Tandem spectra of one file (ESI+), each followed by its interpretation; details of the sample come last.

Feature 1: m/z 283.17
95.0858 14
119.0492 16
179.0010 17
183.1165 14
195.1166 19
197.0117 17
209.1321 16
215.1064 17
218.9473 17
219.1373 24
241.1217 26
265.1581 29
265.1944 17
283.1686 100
Small ions: 95.0858 C7H11+. Retention 2328 s.

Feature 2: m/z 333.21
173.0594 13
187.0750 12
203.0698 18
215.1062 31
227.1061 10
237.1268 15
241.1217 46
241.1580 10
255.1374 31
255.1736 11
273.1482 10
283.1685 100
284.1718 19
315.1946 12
Reads as calcium adduct ion (CaC17H34O2Na+). Retention 2332 s.

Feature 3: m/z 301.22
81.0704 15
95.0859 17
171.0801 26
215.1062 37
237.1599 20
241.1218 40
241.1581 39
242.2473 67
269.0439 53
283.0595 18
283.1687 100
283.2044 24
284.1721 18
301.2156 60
Small ions: 95.0859 C7H11+. Retention 2327 s.

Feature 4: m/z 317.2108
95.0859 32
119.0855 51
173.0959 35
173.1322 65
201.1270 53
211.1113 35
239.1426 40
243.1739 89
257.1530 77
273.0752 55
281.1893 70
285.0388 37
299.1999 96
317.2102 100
Small ions: 173.1322 C13H17+, 119.0855 C9H11+, 95.0859 C7H11+. Retention 2329 s.

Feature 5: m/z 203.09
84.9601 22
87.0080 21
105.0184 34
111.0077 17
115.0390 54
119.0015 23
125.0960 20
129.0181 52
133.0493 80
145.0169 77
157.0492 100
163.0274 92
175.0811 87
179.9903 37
Small ions: 157.0492 C7H9O4+, 133.0493 C5H9O4+, 129.0181 C5H5O4+, 125.0960 C8H13O+, 115.0390 C5H7O3+, 105.0184 C3H5O4+, 87.0080 C3H3O3+. Retention 2330 s.

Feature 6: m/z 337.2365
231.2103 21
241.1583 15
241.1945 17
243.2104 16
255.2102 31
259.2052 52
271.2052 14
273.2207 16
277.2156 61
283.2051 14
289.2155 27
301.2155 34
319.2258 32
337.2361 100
Unknown. Retention 2333 s.

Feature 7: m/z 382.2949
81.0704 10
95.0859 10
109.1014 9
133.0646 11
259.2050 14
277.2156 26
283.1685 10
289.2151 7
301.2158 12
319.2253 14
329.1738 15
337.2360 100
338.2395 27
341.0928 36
Small ions: 109.1014 C8H13+, 95.0859 C7H11+. Retention 2329 s.

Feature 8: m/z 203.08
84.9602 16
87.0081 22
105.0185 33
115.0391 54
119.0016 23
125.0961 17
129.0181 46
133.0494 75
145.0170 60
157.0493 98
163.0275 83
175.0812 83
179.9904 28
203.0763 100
Small ions: 157.0493 C7H9O4+, 133.0494 C5H9O4+, 129.0181 C5H5O4+, 125.0961 C8H13O+. Retention 2328 s.

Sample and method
Source: Aspergillus wentii
Instrument: Q Exactive
Study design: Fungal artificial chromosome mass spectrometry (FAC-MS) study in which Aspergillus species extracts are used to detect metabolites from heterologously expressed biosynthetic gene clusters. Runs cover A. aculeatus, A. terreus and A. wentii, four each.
Project: FAC-MS A terreus
MassIVE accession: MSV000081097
